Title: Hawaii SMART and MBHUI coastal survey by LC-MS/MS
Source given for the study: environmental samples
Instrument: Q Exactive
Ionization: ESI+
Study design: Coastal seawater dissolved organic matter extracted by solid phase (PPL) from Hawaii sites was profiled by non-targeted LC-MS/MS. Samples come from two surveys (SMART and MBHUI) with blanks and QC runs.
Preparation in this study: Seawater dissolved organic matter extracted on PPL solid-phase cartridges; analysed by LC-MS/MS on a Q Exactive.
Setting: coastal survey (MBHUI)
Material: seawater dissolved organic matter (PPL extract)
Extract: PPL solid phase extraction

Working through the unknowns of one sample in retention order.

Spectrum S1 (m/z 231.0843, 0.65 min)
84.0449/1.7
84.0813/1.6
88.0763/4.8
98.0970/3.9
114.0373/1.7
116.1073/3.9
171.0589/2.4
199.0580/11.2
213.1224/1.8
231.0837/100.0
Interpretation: Reads as inorganic or metal-containing ion. This scan alone may not settle the call. Estimated probability 0.77.

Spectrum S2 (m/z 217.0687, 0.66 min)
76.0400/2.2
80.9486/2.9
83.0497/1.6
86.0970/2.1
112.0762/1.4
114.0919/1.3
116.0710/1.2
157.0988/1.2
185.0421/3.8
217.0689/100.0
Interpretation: Reads as inorganic or metal-containing ion. This scan alone may not settle the call. Estimated probability 0.78.

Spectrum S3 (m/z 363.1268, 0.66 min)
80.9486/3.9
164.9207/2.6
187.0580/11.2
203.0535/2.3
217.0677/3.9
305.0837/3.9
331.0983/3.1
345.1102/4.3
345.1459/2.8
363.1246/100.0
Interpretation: No formula scored well. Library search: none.

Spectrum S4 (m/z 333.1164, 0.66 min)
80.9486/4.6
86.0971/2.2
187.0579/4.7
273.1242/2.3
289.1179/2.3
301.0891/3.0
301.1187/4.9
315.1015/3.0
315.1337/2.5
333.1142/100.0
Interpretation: Reads as calcium adduct ion (CaC12H25N2O4S+). Estimated probability 0.61.

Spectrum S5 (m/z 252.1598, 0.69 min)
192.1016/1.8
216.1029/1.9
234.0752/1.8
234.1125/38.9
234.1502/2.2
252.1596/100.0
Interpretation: Ion formula probably C14H22NO3+.

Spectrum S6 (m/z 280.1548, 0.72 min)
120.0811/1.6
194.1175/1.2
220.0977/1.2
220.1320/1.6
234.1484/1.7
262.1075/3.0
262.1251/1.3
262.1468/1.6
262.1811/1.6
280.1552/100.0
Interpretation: Ion formula probably C15H22NO4+. This scan alone may not settle the call. Estimated probability 0.72.
Assigned peaks: 120.0811 C8H10N+ loss of C7H12O4 | 194.1175 C11H16NO2+ loss of C4H6O2 | 220.0977 C12H14NO3+ loss of C3H8O | 234.1484 C14H20NO2+ loss of CH2O2 | 280.1552 C15H22NO4+ precursor

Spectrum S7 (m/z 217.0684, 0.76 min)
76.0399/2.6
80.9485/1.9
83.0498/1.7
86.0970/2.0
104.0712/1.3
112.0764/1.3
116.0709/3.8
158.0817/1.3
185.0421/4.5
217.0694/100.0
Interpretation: Precursor loses CH4O to 185.0421. Fragments with one fitting formula: 112.0764 C6H10NO+, 76.0399 C2H6NO2+. No formula scored well. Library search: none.

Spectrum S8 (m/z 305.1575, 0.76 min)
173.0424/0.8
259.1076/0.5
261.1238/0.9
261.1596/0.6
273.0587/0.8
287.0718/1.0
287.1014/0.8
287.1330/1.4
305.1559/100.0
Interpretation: Ion formula probably C12H26NaO7+. This ion alone may not settle the call.

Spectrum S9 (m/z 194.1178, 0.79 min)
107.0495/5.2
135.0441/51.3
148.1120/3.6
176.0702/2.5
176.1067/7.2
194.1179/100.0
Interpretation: C11H16NO2+; most likely C11H15NO2 as [M+H]+. No structure assigned. Estimated probability 0.86.
Chance of each structure for C11H15NO2 [M+H]+: 2-phenyl-2-(propylamino)acetic acid, CCCNC(C(=O)O)c1ccccc1: 0.07 | 2-phenyl-2-(trimethylazaniumyl)acetate, C[N+](C)(C)C(C(=O)[O-])c1ccccc1: 0.07 | not listed: 0.86
Assigned peaks: 107.0495 C7H7O+ loss of C4H9NO | 135.0441 C8H7O2+ loss of C3H9N | 148.1120 C10H14N+ loss of CH2O2 | 176.1067 C11H14NO+ loss of H2O | 194.1179 C11H16NO2+ precursor

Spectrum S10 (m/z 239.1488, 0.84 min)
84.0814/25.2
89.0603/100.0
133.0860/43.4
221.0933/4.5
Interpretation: Fragments with one fitting formula: 133.0860 C6H13O3+, 89.0603 C4H9O2+, 84.0814 C5H10N+. Possible markers: 133.0860 (polyethylene glycol unit), 89.0603 (polyethylene glycol unit), 84.0814 (lysine or pipecolate immonium). No formula scored well. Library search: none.

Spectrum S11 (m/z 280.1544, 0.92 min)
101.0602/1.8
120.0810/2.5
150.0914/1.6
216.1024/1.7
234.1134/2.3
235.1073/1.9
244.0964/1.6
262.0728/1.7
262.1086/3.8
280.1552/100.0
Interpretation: Ion formula probably C15H22NO4+. Estimated probability 0.87.
Assigned peaks: 101.0602 C5H9O2+ loss of C10H13NO2 | 120.0810 C8H10N+ loss of C7H12O4 | 150.0914 C9H12NO+ loss of C6H10O3 | 216.1024 C13H14NO2+ loss of C2H8O2 | 234.1134 C13H16NO3+ loss of C2H6O | 280.1552 C15H22NO4+ precursor

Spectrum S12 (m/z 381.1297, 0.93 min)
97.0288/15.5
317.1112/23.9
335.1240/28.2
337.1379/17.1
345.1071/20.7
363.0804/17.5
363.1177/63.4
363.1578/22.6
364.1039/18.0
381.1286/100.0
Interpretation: Precursor loses NH3 to 364.1039. Fragments with one fitting formula: 97.0288 C5H5O2+. No formula scored well. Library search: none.

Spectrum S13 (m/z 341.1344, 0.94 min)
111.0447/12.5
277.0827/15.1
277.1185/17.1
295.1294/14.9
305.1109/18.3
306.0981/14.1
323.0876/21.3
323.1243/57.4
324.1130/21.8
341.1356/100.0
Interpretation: C15H21N2O7+; most likely C15H20N2O7 as [M+H]+. No structure assigned. Likely class: Carboxylic acids and derivatives. Estimated probability 0.75.
Assigned peaks: 111.0447 C6H7O2+ | 277.0827 C13H13N2O5+ loss of C2H8O2 | 277.1185 C14H17N2O4+ loss of CH2O2 + H2O | 295.1294 C14H19N2O5+ loss of CH2O2 | 306.0981 C15H16NO6+ loss of H2O + NH3 | 323.1243 C15H19N2O6+ loss of H2O | 341.1356 C15H21N2O7+ precursor

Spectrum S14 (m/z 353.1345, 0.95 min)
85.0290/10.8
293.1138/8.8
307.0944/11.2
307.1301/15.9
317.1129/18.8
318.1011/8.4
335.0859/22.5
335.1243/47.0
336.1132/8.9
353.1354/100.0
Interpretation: Ion formula probably C16H21N2O7+. Estimated probability 0.89.
Assigned peaks: 85.0290 C4H5O2+ | 293.1138 C14H17N2O5+ loss of C2H4O2 | 307.1301 C15H19N2O5+ loss of CH2O2 | 317.1129 C16H17N2O5+ loss of 2 H2O | 335.1243 C16H19N2O6+ loss of H2O | 353.1354 C16H21N2O7+ precursor

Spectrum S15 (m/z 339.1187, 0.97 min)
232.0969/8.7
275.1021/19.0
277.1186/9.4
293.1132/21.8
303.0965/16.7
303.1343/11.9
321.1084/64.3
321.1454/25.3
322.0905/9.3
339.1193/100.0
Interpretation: C15H19N2O7+; most likely C15H18N2O7 as [M+H]+. No structure assigned. Estimated probability 0.86.
Assigned peaks: 232.0969 C13H14NO3+ loss of C2H5NO4 | 277.1186 C14H17N2O4+ loss of CH2O3 | 293.1132 C14H17N2O5+ loss of CH2O2 | 321.1084 C15H17N2O6+ loss of H2O | 339.1193 C15H19N2O7+ precursor

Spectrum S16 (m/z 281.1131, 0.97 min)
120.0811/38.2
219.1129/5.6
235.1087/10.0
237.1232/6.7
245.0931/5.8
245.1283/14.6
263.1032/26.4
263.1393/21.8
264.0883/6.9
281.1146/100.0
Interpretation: C13H17N2O5+; most likely C13H16N2O5 as [M+H]+. No structure assigned. Estimated probability 0.86.
Assigned peaks: 120.0811 C8H10N+ loss of C5H7NO5 | 219.1129 C12H15N2O2+ loss of CH2O3 | 235.1087 C12H15N2O3+ loss of CH2O2 | 237.1232 C12H17N2O3+ loss of CO2 | 245.0931 C13H13N2O3+ loss of 2 H2O | 263.1032 C13H15N2O4+ loss of H2O | 281.1146 C13H17N2O5+ precursor

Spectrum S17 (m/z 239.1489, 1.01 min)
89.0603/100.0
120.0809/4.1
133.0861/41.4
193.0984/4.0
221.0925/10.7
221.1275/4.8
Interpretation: Likely pentaethylene glycol, OCCOCCOCCOCCOCCO (C10H22O6, [M+H]+). Likely class: Organooxygen compounds. Estimated probability 0.81.
Chance of each structure for C10H22O6 [M+H]+: pentaethylene glycol, OCCOCCOCCOCCOCCO: 0.81 | not listed: 0.19
Assigned peaks: 89.0603 C4H9O2+ (piece *CCOCCO) | 133.0861 C6H13O3+ (piece *CCOCCOCCO)

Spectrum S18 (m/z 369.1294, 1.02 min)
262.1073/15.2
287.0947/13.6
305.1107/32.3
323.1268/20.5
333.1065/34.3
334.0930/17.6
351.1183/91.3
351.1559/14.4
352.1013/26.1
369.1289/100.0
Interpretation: Ion formula probably C16H21N2O8+. This ion alone may not settle the call. Estimated probability 0.69.
Assigned peaks: 262.1073 C14H16NO4+ loss of C2H5NO4 | 305.1107 C12H19NO8+• | 334.0930 C16H16NO7+ loss of H2O + NH3 | 351.1183 C16H19N2O7+ loss of H2O | 369.1289 C16H21N2O8+ precursor

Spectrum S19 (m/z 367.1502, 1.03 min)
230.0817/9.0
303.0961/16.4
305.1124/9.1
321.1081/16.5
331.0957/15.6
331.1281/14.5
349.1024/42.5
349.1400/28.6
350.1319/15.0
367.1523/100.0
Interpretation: Precursor loses H2O to 349.1400. No formula scored well. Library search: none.

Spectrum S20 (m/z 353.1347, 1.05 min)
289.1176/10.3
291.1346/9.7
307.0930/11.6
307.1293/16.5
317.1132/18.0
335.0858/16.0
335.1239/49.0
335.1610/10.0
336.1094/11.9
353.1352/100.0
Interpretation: Ion formula probably C16H21N2O7+. Estimated probability 0.85.
Assigned peaks: 291.1346 C15H19N2O4+ loss of CH2O3 | 307.0930 C14H15N2O6+ loss of C2H6O | 307.1293 C15H19N2O5+ loss of CH2O2 | 317.1132 C16H17N2O5+ loss of 2 H2O | 335.1239 C16H19N2O6+ loss of H2O | 336.1094 C16H18NO7+ loss of NH3 | 353.1352 C16H21N2O7+ precursor

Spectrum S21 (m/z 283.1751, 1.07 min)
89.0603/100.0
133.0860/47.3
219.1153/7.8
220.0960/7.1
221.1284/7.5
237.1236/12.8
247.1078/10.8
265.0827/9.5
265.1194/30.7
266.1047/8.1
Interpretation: Fragments with one fitting formula: 133.0860 C6H13O3+, 89.0603 C4H9O2+. Possible markers: 133.0860 (polyethylene glycol unit), 89.0603 (polyethylene glycol unit). No formula scored well. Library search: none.

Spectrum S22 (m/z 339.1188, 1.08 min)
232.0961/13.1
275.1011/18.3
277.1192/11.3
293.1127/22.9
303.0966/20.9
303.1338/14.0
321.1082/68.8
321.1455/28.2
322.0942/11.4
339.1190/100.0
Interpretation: C15H19N2O7+; most likely C15H18N2O7 as [M+H]+. No structure assigned. Estimated probability 0.86.
Assigned peaks: 275.1011 C11H17NO7+• | 277.1192 C14H17N2O4+ loss of CH2O3 | 321.1082 C15H17N2O6+ loss of H2O | 339.1190 C15H19N2O7+ precursor

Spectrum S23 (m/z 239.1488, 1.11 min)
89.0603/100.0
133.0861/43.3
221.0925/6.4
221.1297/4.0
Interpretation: Likely pentaethylene glycol, OCCOCCOCCOCCOCCO (C10H22O6, [M+H]+). Likely class: Organooxygen compounds. Estimated probability 0.82.
Chance of each structure for C10H22O6 [M+H]+: pentaethylene glycol, OCCOCCOCCOCCOCCO: 0.82 | not listed: 0.18
Assigned peaks: 89.0603 C4H9O2+ (piece *CCOCCO) | 133.0861 C6H13O3+ (piece *CCOCCOCCO)

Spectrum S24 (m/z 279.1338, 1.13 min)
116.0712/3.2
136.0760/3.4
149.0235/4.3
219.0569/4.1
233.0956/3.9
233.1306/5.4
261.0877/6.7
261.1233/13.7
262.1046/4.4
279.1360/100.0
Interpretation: The ion is C14H19N2O4+. This scan alone may not settle the call. Estimated probability 0.93.
Assigned peaks: 116.0712 C5H10NO2+ loss of C9H9NO2 | 136.0760 C8H10NO+ loss of C6H9NO3 | 149.0235 C8H5O3+ loss of C6H14N2O | 261.1233 C14H17N2O3+ loss of H2O | 279.1360 C14H19N2O4+ precursor

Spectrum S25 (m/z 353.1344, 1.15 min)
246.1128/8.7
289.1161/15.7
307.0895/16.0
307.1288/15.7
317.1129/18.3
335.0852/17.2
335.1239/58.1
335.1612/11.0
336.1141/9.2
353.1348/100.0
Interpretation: Ion formula probably C16H21N2O7+. Estimated probability 0.75.
Assigned peaks: 246.1128 C14H16NO3+ loss of C2H5NO4 | 289.1161 C12H19NO7+• | 307.1288 C15H19N2O5+ loss of CH2O2 | 317.1129 C16H17N2O5+ loss of 2 H2O | 335.1239 C16H19N2O6+ loss of H2O | 353.1348 C16H21N2O7+ precursor

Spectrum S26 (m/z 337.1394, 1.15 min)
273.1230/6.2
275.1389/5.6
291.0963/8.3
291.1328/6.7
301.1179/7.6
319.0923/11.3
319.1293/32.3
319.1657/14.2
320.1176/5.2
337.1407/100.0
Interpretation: Ion formula probably C16H21N2O6+. This scan alone may not settle the call. Estimated probability 0.72.
Assigned peaks: 273.1230 C15H17N2O3+ loss of CH2O2 + H2O | 275.1389 C15H19N2O3+ loss of CH2O3 | 301.1179 C16H17N2O4+ loss of 2 H2O | 319.1293 C16H19N2O5+ loss of H2O | 337.1407 C16H21N2O6+ precursor

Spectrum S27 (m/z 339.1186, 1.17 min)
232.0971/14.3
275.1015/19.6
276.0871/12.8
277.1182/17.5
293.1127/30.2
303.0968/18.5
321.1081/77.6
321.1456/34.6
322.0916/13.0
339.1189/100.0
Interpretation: C15H19N2O7+; most likely C15H18N2O7 as [M+H]+. No structure assigned. Estimated probability 0.86.
Assigned peaks: 232.0971 C13H14NO3+ loss of C2H5NO4 | 275.1015 C11H17NO7+• | 276.0871 C14H14NO5+ loss of CH5NO2 | 277.1182 C14H17N2O4+ loss of CH2O3 | 321.1081 C15H17N2O6+ loss of H2O | 339.1189 C15H19N2O7+ precursor

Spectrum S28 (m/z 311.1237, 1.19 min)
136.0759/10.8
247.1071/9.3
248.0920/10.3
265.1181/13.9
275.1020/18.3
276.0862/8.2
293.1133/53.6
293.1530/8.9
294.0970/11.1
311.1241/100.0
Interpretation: C14H19N2O6+; most likely C14H18N2O6 as [M+H]+. No structure assigned. Estimated probability 0.87.
Assigned peaks: 136.0759 C8H10NO+ loss of C6H9NO5 | 248.0920 C13H14NO4+ loss of CH5NO2 | 265.1181 C13H17N2O4+ loss of CH2O2 | 293.1133 C14H17N2O5+ loss of H2O | 294.0970 C14H16NO6+ loss of NH3 | 311.1241 C14H19N2O6+ precursor

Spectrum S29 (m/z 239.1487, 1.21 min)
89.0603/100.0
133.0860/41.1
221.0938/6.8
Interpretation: Likely pentaethylene glycol, OCCOCCOCCOCCOCCO (C10H22O6, [M+H]+). Likely class: Organooxygen compounds. Estimated probability 0.82.
Chance of each structure for C10H22O6 [M+H]+: pentaethylene glycol, OCCOCCOCCOCCOCCO: 0.82 | not listed: 0.18
Assigned peaks: 89.0603 C4H9O2+ (piece *CCOCCO) | 133.0860 C6H13O3+ (piece *CCOCCOCCO)

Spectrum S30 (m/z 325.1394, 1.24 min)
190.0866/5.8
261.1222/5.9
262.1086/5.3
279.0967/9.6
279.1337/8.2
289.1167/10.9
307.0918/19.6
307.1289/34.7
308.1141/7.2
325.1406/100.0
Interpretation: C15H21N2O6+; most likely C15H20N2O6 as [M+H]+. No structure assigned. Estimated probability 0.74.
Assigned peaks: 190.0866 C11H12NO2+ loss of C4H9NO4 | 262.1086 C14H16NO4+ loss of CH5NO2 | 279.1337 C14H19N2O4+ loss of CH2O2 | 307.1289 C15H19N2O5+ loss of H2O | 308.1141 C15H18NO6+ loss of NH3 | 325.1406 C15H21N2O6+ precursor

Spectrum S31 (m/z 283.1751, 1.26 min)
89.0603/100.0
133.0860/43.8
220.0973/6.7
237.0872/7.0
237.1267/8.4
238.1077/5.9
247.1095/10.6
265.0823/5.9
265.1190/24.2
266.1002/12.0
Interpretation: Fragments with one fitting formula: 133.0860 C6H13O3+, 89.0603 C4H9O2+. Possible markers: 133.0860 (polyethylene glycol unit), 89.0603 (polyethylene glycol unit). Formula candidates: C12H27O7+ 0.15. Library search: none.

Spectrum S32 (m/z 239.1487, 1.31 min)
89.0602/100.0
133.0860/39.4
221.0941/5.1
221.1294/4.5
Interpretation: Likely pentaethylene glycol, OCCOCCOCCOCCOCCO (C10H22O6, [M+H]+). Likely class: Organooxygen compounds. Estimated probability 0.82.
Chance of each structure for C10H22O6 [M+H]+: pentaethylene glycol, OCCOCCOCCOCCOCCO: 0.82 | not listed: 0.18
Assigned peaks: 89.0602 C4H9O2+ (piece *CCOCCO) | 133.0860 C6H13O3+ (piece *CCOCCOCCO)

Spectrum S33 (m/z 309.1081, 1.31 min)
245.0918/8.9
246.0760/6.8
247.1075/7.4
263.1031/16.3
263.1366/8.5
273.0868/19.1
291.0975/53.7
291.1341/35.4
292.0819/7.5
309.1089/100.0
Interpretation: C14H17N2O6+; most likely C14H16N2O6 as [M+H]+. No structure assigned. Estimated probability 0.84.
Chance of each structure for C14H16N2O6 [M+H]+: Indicaxanthin, O=C([O-])C1=CC(=CC=[N+]2CCCC2C(=O)O)CC(C(=O)O)N1: 0.10 | not listed: 0.90
Assigned peaks: 245.0918 C13H13N2O3+ loss of CH2O2 + H2O | 246.0760 C13H12NO4+ loss of CH5NO2 | 247.1075 C13H15N2O3+ loss of CH2O3 | 263.1031 C13H15N2O4+ loss of CH2O2 | 273.0868 C14H13N2O4+ loss of 2 H2O | 291.0975 C14H15N2O5+ loss of H2O | 292.0819 C14H14NO6+ loss of NH3 | 309.1089 C14H17N2O6+ precursor

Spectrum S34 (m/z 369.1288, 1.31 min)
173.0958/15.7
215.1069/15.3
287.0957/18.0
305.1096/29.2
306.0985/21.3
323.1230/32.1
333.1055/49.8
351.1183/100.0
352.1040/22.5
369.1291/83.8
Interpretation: Ion formula probably C16H21N2O8+. This scan alone may not settle the call. Estimated probability 0.89.
Assigned peaks: 173.0958 C12H13O+ loss of C4H8N2O7 | 215.1069 C14H15O2+ loss of C2H6N2O6 | 306.0985 C15H16NO6+ loss of CH5NO2 | 351.1183 C16H19N2O7+ loss of H2O | 352.1040 C16H18NO8+ loss of NH3 | 369.1291 C16H21N2O8+ precursor
